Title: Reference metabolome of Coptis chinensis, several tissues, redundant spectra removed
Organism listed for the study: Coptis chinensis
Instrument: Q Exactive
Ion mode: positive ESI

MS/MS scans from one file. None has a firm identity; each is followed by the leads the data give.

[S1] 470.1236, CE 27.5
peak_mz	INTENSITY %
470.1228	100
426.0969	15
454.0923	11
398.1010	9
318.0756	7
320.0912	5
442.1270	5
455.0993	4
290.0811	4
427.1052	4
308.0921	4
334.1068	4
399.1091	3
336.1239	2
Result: Tentative composition C27H20NO7+. Estimated probability 0.81.
Assigned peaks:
- 470.1228 C27H20NO7+ (precursor)
- 455.0993 C26H17NO7+•
- 454.0923 C26H16NO7+ (loss of CH4)
- 442.1270 C26H20NO6+ (loss of CO)
- 427.1052 C25H17NO6+•
- 426.0969 C25H16NO6+ (loss of C2H4O)
- 399.1091 C24H17NO5+•
- 398.1010 C24H16NO5+ (loss of C3H4O2)
- 334.1068 C20H16NO4+
- 320.0912 C19H14NO4+
- 318.0756 C19H12NO4+
- 308.0921 C18H14NO4+
- 290.0811 C18H12NO3+
Candidates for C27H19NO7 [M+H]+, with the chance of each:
- COc1cc(-c2c3c4ccc(O)cc4oc(=O)c3n3ccc4cc(O)c(OC)cc4c23)ccc1O 6%
- COc1cc2c(cc1O)oc(=O)c1c2c(-c2ccc(O)cc2)c2c3cc(OC)c(O)cc3ccn21 4%
- not listed 90%

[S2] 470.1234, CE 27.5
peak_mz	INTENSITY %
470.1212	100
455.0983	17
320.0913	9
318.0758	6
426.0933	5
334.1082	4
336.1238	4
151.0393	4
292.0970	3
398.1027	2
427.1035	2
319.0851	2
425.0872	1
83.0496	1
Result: The ion is C27H20NO7+. Estimated probability 0.93.
Assigned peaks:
- 470.1212 C27H20NO7+ (precursor)
- 398.1027 C24H16NO5+ (loss of C3H4O2)
- 334.1082 C20H16NO4+
- 320.0913 C19H14NO4+
- 319.0851 C19H13NO4+•
- 318.0758 C19H12NO4+
- 292.0970 C18H14NO3+
- 151.0393 C8H7O3+
- 83.0496 C5H7O+

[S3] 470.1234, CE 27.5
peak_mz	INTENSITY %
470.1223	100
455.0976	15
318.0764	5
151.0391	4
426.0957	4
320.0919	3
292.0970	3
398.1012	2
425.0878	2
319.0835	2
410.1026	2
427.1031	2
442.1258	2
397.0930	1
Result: The ion is C27H20NO7+. Estimated probability 0.93.
Assigned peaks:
- 470.1223 C27H20NO7+ (precursor)
- 426.0957 C25H16NO6+ (loss of C2H4O)
- 410.1026 C25H16NO5+ (loss of C2H4O2)
- 398.1012 C24H16NO5+ (loss of C3H4O2)
- 320.0919 C19H14NO4+
- 319.0835 C19H13NO4+•
- 318.0764 C19H12NO4+
- 292.0970 C18H14NO3+
- 151.0391 C8H7O3+

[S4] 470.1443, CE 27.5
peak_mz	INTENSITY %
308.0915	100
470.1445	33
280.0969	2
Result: Tentative composition C24H24NO9+. Estimated probability 0.57.
Assigned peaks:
- 470.1445 C24H24NO9+ (precursor)
- 308.0915 C18H14NO4+

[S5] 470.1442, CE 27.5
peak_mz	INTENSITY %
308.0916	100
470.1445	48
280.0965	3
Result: Tentative composition C24H24NO9+. Estimated probability 0.57.
Assigned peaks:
- 470.1445 C24H24NO9+ (precursor)
- 308.0916 C18H14NO4+

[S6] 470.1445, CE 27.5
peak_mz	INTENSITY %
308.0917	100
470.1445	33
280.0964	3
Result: Tentative composition C24H24NO9+. Estimated probability 0.57.
Assigned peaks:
- 470.1445 C24H24NO9+ (precursor)
- 308.0917 C18H14NO4+

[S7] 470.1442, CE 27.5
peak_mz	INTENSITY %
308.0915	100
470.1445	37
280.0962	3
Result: Tentative composition C24H24NO9+. Estimated probability 0.57.
Assigned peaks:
- 470.1445 C24H24NO9+ (precursor)
- 308.0915 C18H14NO4+

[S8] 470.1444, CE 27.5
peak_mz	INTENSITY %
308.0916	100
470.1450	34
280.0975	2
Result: Tentative composition C24H24NO9+. Estimated probability 0.57.
Assigned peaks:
- 470.1450 C24H24NO9+ (precursor)
- 308.0916 C18H14NO4+
